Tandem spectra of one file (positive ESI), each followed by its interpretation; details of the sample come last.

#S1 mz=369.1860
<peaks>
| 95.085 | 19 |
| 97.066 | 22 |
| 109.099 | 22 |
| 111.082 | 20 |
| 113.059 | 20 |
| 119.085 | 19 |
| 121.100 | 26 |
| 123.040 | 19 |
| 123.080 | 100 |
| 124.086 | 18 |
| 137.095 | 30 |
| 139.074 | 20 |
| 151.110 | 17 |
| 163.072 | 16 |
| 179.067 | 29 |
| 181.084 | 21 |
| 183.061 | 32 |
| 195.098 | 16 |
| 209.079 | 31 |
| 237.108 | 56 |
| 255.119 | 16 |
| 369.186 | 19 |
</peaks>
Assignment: Tentative composition C17H30NaO7+. This scan alone may not settle the call. It comes off at 11.1 min.
Peak assignments: m/z 369.186 C17H30NaO7+ precursor; m/z 255.119 C11H20NaO5+ (loss of C6H10O2); m/z 237.108 C11H18NaO4+ (loss of C6H12O3); m/z 195.098 C9H16NaO3+ (loss of C8H14O4); m/z 183.061 C7H12NaO4+ (loss of C10H18O3); m/z 181.084 C8H14NaO3+ (loss of C9H16O4); m/z 179.067 C8H12NaO3+ (loss of C9H18O4); m/z 163.072 C8H12NaO2+; m/z 151.110 C8H16NaO+; m/z 139.074 C6H12NaO2+; m/z 119.085 C9H11+; m/z 113.059 C6H9O2+; m/z 111.082 C7H11O+; m/z 97.066 C6H9O+

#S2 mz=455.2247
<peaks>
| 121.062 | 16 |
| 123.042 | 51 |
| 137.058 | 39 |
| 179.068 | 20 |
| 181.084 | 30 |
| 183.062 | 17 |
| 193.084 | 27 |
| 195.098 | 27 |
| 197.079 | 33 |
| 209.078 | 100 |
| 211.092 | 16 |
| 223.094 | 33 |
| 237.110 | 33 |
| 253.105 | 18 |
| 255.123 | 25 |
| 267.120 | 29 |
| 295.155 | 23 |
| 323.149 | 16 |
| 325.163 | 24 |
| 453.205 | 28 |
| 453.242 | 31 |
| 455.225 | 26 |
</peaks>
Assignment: C21H36NaO9+; most likely C21H36O9 as [M+Na]+. No structure assigned. This scan alone may not settle the call. It comes off at 12.9 min.
Peak assignments: m/z 455.225 C21H36NaO9+ precursor; m/z 323.149 C15H24NaO6+ (loss of C6H12O3); m/z 267.120 C12H20NaO5+ (loss of C9H16O4); m/z 237.110 C11H18NaO4+; m/z 223.094 C10H16NaO4+; m/z 197.079 C8H14NaO4+; m/z 195.098 C9H16NaO3+; m/z 193.084 C9H14NaO3+; m/z 183.062 C7H12NaO4+; m/z 181.084 C8H14NaO3+; m/z 179.068 C8H12NaO3+; m/z 121.062 C6H10NaO+

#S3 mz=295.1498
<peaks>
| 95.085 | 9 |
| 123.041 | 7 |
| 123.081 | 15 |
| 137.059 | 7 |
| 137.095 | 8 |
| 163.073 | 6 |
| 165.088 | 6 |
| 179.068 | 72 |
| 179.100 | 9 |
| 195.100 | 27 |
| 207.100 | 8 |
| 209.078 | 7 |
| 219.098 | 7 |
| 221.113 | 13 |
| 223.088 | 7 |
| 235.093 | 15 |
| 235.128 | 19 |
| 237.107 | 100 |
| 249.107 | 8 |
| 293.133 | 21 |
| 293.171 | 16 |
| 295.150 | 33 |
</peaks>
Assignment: Tentative composition C14H24NaO5+. It comes off at 12.1 min.
Ranked candidates for C14H24O5 [M+Na]+: 1,2-bis[(4S)-2,2-dimethyl-1,3-dioxolan-4-yl]but-3-en-2-ol, C=CC(O)(CC1COC(C)(C)O1)C1COC(C)(C)O1: 0.16; something else: 0.84
Peak assignments: m/z 295.150 C14H24NaO5+ precursor; m/z 235.128 C12H20NaO3+ (loss of C2H4O2); m/z 235.093 C11H16NaO4+ (loss of C3H8O); m/z 221.113 C11H18NaO3+ (loss of C3H6O2); m/z 219.098 C11H16NaO3+ (loss of C3H8O2); m/z 195.100 C9H16NaO3+ (loss of C5H8O2); m/z 179.068 C8H12NaO3+ (loss of C6H12O2); m/z 165.088 C8H14NaO2+ (loss of C6H10O3); m/z 163.073 C8H12NaO2+ (loss of C6H12O3); m/z 95.085 C7H11+

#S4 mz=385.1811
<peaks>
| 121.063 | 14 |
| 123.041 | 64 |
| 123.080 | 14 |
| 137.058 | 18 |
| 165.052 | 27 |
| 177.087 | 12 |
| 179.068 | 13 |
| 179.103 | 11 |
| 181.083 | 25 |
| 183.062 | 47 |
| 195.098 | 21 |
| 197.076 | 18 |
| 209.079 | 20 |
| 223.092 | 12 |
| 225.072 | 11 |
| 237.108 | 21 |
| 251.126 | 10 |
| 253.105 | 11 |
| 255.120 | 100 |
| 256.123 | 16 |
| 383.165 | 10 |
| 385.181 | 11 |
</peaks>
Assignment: Tentative composition C17H30NaO8+. It comes off at 12.0 min.
Peak assignments: m/z 385.181 C17H30NaO8+ precursor; m/z 255.120 C11H20NaO5+ (loss of C6H10O3); m/z 253.105 C11H18NaO5+ (loss of C6H12O3); m/z 237.108 C11H18NaO4+ (loss of C6H12O4); m/z 225.072 C9H14NaO5+ (loss of C8H16O3); m/z 223.092 C10H16NaO4+ (loss of C7H14O4); m/z 195.098 C9H16NaO3+ (loss of C8H14O5); m/z 183.062 C7H12NaO4+; m/z 181.083 C8H14NaO3+; m/z 179.103 C9H16NaO2+; m/z 179.068 C8H12NaO3+; m/z 177.087 C9H14NaO2+; m/z 165.052 C7H10NaO3+; m/z 121.063 C6H10NaO+

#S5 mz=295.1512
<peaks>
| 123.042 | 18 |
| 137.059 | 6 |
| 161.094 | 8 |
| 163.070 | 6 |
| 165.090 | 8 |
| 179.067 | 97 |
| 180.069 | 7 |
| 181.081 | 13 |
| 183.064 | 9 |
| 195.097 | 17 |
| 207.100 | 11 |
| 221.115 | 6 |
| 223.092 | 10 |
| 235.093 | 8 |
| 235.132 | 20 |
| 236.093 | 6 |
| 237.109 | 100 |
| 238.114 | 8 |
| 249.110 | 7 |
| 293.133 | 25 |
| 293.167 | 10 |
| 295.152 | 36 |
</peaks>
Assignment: Tentative composition C14H24NaO5+. It comes off at 12.7 min.
Ranked candidates for C14H24O5 [M+Na]+: 1,2-bis[(4S)-2,2-dimethyl-1,3-dioxolan-4-yl]but-3-en-2-ol, C=CC(O)(CC1COC(C)(C)O1)C1COC(C)(C)O1: 0.16; something else: 0.84
Peak assignments: m/z 295.152 C14H24NaO5+ precursor; m/z 249.110 C12H18NaO4+ (loss of C2H6O); m/z 237.109 C11H18NaO4+ (loss of C3H6O); m/z 235.132 C12H20NaO3+ (loss of C2H4O2); m/z 235.093 C11H16NaO4+ (loss of C3H8O); m/z 221.115 C11H18NaO3+ (loss of C3H6O2); m/z 207.100 C10H16NaO3+ (loss of C4H8O2); m/z 179.067 C8H12NaO3+ (loss of C6H12O2); m/z 161.094 C9H14NaO+ (loss of C5H10O4)

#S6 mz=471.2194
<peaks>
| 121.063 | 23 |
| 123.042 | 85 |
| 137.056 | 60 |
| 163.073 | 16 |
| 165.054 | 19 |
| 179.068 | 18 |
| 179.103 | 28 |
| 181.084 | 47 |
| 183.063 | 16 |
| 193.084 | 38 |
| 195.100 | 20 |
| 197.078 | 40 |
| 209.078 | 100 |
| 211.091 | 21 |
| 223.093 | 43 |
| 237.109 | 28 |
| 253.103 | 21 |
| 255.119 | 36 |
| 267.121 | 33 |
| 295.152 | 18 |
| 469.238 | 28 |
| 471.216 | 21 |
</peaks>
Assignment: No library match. No formula scored well. It comes off at 12.6 min.

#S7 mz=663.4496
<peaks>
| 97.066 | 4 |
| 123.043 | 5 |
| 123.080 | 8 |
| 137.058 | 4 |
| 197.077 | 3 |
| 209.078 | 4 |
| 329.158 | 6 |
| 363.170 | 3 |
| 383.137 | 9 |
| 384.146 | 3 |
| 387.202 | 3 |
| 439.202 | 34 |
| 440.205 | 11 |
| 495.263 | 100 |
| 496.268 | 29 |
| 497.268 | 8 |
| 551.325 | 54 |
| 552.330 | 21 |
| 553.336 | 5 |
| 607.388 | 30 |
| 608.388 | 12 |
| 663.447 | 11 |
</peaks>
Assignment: Likely Tris(2,4-di-tert-butylphenyl)phosphate, CC(C)(C)c1ccc(OP(=O)(Oc2ccc(C(C)(C)C)cc2C(C)(C)C)Oc2ccc(C(C)(C)C)cc2C(C)(C)C)c(C(C)(C)C)c1 (C42H63O4P, [M+H]+). Likely class: Organic phosphoric acids and derivatives. It comes off at 11.5 min.
Ranked candidates for C42H63O4P [M+H]+: Tris(2,4-di-tert-butylphenyl)phosphate, CC(C)(C)c1ccc(OP(=O)(Oc2ccc(C(C)(C)C)cc2C(C)(C)C)Oc2ccc(C(C)(C)C)cc2C(C)(C)C)c(C(C)(C)C)c1: 0.82; something else: 0.18
Peak assignments: m/z 663.447 C42H64O4P+ precursor; m/z 607.388 C38H56O4P+ (loss of C4H8); m/z 551.325 C34H48O4P+ (loss of C8H16); m/z 495.263 C30H40O4P+ (loss of C12H24); m/z 439.202 C26H32O4P+; m/z 97.066 C6H9O+

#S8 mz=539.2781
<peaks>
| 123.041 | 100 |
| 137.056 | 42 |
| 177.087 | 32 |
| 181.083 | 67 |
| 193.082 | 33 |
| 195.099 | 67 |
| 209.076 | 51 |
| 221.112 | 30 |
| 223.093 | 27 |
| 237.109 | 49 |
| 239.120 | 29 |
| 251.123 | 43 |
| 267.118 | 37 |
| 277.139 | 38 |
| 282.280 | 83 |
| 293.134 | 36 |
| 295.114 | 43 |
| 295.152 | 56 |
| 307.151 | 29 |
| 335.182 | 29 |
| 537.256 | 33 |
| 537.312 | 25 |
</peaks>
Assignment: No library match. Formula candidates: C27H43N2O7S+ 0.18. It comes off at 12.2 min.

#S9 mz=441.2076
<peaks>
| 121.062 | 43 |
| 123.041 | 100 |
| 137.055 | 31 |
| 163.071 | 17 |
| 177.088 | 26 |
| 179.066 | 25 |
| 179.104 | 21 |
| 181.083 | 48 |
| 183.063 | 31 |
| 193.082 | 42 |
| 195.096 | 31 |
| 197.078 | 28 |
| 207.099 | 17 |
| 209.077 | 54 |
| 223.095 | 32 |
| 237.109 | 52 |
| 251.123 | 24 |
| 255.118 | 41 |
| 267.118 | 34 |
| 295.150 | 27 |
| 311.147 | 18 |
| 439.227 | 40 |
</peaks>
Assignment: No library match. No formula scored well. Precursor loses C6H10O4 to 295.150. It comes off at 12.4 min.

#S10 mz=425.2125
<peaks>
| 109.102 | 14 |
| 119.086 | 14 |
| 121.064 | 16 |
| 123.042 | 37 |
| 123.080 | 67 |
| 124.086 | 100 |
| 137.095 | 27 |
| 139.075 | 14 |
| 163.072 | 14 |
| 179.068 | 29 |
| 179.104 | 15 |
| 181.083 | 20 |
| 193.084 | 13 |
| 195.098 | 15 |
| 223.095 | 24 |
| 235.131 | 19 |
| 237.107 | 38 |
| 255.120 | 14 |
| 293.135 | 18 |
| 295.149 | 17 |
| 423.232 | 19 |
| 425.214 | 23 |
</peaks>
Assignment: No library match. No formula scored well. Small ions: 109.102 C8H13+. It comes off at 11.3 min.

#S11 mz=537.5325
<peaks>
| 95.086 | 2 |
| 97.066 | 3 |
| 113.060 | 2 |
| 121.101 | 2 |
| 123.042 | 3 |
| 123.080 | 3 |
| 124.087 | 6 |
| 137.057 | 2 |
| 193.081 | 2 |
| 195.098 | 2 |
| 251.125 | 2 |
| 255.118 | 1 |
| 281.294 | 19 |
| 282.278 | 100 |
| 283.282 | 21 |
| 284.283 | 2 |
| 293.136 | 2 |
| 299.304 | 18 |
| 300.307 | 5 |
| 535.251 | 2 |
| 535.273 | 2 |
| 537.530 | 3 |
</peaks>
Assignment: [M+H]+ of C34H68N2O2; a weak lead is N-[2-(hexadecanoylamino)ethyl]hexadecanamide, CCCCCCCCCCCCCCCC(=O)NCCNC(=O)CCCCCCCCCCCCCCC or something close to it. Likely class: Fatty Acyls. It comes off at 11.7 min.
Ranked candidates for C34H68N2O2 [M+H]+: N-[2-(hexadecanoylamino)ethyl]hexadecanamide, CCCCCCCCCCCCCCCC(=O)NCCNC(=O)CCCCCCCCCCCCCCC: 0.65; something else: 0.35
Peak assignments: m/z 537.530 C34H69N2O2+ precursor; m/z 299.304 C18H39N2O+; m/z 282.278 C18H36NO+; m/z 281.294 C18H37N2+

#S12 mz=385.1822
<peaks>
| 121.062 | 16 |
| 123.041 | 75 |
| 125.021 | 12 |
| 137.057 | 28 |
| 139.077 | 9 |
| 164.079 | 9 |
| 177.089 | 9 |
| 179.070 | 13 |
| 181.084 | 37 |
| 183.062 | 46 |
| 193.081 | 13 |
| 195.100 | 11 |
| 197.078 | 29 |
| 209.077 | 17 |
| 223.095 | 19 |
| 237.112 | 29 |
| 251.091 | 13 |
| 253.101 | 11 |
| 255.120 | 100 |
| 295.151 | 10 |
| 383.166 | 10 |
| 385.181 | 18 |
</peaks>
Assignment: Tentative composition C17H30NaO8+. It comes off at 12.6 min.
Peak assignments: m/z 385.181 C17H30NaO8+ precursor; m/z 295.151 C14H24NaO5+ (loss of C3H6O3); m/z 255.120 C11H20NaO5+ (loss of C6H10O3); m/z 251.091 C11H16NaO5+ (loss of C6H14O3); m/z 237.112 C11H18NaO4+ (loss of C6H12O4); m/z 223.095 C10H16NaO4+ (loss of C7H14O4); m/z 197.078 C8H14NaO4+ (loss of C9H16O4); m/z 183.062 C7H12NaO4+; m/z 181.084 C8H14NaO3+; m/z 177.089 C9H14NaO2+; m/z 139.077 C8H11O2+; m/z 125.021 C4H6NaO3+; m/z 121.062 C6H10NaO+

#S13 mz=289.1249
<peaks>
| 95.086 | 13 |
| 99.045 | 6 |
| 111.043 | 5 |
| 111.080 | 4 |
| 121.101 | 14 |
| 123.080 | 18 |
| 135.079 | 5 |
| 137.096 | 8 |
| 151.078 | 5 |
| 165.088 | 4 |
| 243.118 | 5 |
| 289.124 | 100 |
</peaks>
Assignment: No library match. Formula candidates: C17H21O2S+ 0.44; C11H22NaO7+ 0.19. Precursor loses CH2O2 to 243.118. It comes off at 11.6 min.

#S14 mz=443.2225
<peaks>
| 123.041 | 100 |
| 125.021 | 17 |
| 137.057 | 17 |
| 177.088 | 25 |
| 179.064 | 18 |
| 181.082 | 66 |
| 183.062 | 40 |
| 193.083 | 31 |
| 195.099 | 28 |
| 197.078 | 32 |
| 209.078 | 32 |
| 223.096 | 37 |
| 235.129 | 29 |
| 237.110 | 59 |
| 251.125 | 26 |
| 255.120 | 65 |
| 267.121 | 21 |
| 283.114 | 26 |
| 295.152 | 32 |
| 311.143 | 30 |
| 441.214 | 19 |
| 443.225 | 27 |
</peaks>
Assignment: Tentative composition C20H36NaO9+. This scan alone may not settle the call. It comes off at 12.4 min.
Peak assignments: m/z 443.225 C20H36NaO9+ precursor; m/z 295.152 C14H24NaO5+ (loss of C6H12O4); m/z 283.114 C12H20NaO6+ (loss of C8H16O3); m/z 267.121 C12H20NaO5+ (loss of C8H16O4); m/z 255.120 C11H20NaO5+ (loss of C9H16O4); m/z 251.125 C12H20NaO4+ (loss of C8H16O5); m/z 235.129 C12H20NaO3+; m/z 197.078 C8H14NaO4+; m/z 195.099 C9H16NaO3+; m/z 193.083 C9H14NaO3+; m/z 183.062 C7H12NaO4+; m/z 177.088 C9H14NaO2+; m/z 125.021 C4H6NaO3+

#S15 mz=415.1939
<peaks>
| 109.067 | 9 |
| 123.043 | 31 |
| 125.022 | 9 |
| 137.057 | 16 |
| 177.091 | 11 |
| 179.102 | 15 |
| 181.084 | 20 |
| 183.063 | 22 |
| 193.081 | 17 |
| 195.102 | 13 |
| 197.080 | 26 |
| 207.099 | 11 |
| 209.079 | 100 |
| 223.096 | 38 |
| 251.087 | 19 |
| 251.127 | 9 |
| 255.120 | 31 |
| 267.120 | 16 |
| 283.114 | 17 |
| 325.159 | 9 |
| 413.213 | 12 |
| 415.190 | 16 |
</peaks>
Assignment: Tentative composition C18H32NaO9+. Another ion of the same compound would help confirm this. It comes off at 12.7 min.
Peak assignments: m/z 415.190 C18H32NaO9+ precursor; m/z 283.114 C12H20NaO6+ (loss of C6H12O3); m/z 267.120 C12H20NaO5+ (loss of C6H12O4); m/z 255.120 C11H20NaO5+ (loss of C7H12O4); m/z 251.127 C12H20NaO4+ (loss of C6H12O5); m/z 251.087 C11H16NaO5+ (loss of C7H16O4); m/z 207.099 C10H16NaO3+; m/z 183.063 C7H12NaO4+; m/z 181.084 C8H14NaO3+; m/z 177.091 C11H13O2+

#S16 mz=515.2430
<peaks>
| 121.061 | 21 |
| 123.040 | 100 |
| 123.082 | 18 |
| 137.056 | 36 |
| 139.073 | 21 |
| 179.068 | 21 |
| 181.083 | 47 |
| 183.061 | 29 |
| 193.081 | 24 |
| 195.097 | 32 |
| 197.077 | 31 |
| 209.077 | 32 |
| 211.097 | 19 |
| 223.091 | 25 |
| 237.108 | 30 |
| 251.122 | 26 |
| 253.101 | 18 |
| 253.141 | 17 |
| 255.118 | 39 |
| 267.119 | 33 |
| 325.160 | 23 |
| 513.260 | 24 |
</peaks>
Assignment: Tentative composition C21H35N6O9+. The call may need more than this one scan. It comes off at 12.1 min.
Peak assignments: m/z 121.061 C3H9N2O3+

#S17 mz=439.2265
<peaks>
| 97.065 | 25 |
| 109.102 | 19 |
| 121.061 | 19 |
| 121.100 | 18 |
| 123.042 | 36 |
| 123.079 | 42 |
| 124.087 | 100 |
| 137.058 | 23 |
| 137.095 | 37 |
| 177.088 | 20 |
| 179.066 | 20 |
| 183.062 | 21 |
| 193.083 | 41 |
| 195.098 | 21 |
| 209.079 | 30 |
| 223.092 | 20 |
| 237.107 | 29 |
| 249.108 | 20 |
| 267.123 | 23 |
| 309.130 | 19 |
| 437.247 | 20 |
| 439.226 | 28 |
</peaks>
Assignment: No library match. No formula scored well. Small ions: 109.102 C8H13+. It comes off at 11.5 min.

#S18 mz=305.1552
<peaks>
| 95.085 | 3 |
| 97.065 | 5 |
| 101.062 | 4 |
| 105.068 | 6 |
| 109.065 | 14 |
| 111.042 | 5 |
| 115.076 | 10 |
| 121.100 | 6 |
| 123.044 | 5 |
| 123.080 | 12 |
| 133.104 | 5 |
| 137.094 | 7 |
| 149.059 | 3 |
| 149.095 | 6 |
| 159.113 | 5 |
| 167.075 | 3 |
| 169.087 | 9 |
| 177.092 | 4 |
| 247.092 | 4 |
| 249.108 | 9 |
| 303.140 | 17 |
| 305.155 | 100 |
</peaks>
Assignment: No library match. Formula candidates: C12H26NaO7+ 0.11. It comes off at 11.4 min.

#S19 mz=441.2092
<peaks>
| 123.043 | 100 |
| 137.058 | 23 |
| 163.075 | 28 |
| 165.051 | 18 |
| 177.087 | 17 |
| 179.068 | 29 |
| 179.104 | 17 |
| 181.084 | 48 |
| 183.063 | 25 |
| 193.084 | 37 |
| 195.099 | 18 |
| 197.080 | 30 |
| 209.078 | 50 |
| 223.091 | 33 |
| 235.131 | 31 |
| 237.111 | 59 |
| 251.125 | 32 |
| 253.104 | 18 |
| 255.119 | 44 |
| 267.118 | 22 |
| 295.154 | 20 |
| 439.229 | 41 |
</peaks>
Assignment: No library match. No formula scored well. Precursor loses C6H10O4 to 295.154. It comes off at 12.9 min.

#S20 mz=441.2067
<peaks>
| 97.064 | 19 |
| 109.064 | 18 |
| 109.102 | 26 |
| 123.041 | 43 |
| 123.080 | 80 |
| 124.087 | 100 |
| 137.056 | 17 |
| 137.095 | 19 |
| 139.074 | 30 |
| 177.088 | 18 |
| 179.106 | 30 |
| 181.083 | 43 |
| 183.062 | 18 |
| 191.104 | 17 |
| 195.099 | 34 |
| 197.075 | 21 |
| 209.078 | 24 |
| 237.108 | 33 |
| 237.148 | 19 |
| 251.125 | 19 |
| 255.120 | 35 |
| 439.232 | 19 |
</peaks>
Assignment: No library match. No formula scored well. Small ions: 109.102 C8H13+. It comes off at 11.3 min.

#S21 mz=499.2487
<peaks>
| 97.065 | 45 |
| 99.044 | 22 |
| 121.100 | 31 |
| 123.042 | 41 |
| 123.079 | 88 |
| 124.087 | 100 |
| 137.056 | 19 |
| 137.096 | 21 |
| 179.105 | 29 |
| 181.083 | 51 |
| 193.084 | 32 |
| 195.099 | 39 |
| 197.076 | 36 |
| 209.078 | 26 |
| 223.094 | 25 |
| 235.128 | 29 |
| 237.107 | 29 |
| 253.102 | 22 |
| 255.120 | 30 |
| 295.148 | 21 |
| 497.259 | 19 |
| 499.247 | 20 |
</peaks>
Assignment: Tentative composition C23H40NaO10+. It comes off at 11.4 min.
Peak assignments: m/z 499.247 C23H40NaO10+ precursor; m/z 223.094 C10H16NaO4+; m/z 195.099 C9H16NaO3+; m/z 193.084 C9H14NaO3+; m/z 181.083 C8H14NaO3+; m/z 179.105 C9H16NaO2+; m/z 137.096 C9H13O+; m/z 99.044 C5H7O2+; m/z 97.065 C6H9O+

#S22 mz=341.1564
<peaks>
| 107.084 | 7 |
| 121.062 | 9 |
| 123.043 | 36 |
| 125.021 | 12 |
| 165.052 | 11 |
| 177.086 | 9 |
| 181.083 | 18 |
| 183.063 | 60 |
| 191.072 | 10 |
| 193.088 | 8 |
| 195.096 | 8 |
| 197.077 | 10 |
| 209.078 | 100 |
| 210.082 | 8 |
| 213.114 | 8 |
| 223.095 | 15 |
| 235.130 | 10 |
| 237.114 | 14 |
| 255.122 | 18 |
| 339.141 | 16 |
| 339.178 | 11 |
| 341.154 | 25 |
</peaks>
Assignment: Tentative composition C15H26NaO7+. The call may need more than this one scan. It comes off at 12.9 min.
Peak assignments: m/z 341.154 C15H26NaO7+ precursor; m/z 237.114 C13H17O4+ (loss of C2H9NaO3); m/z 235.130 C12H20NaO3+ (loss of C3H6O4); m/z 213.114 C11H17O4+ (loss of C4H9NaO3); m/z 197.077 C8H14NaO4+ (loss of C7H12O3); m/z 183.063 C7H12NaO4+ (loss of C8H14O3); m/z 181.083 C8H14NaO3+ (loss of C7H12O4); m/z 165.052 C7H10NaO3+ (loss of C8H16O4); m/z 125.021 C4H6NaO3+; m/z 121.062 C6H10NaO+

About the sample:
Source: Homo sapiens
MS platform: maXis
Study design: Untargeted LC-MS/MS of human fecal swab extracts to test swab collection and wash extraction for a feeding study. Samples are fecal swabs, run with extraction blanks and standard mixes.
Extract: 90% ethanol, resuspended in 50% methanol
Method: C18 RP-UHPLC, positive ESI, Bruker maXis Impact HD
Material: feces (swab extract)
Title: feeding study
Keywords: human, fecal, swab wash test
Accession: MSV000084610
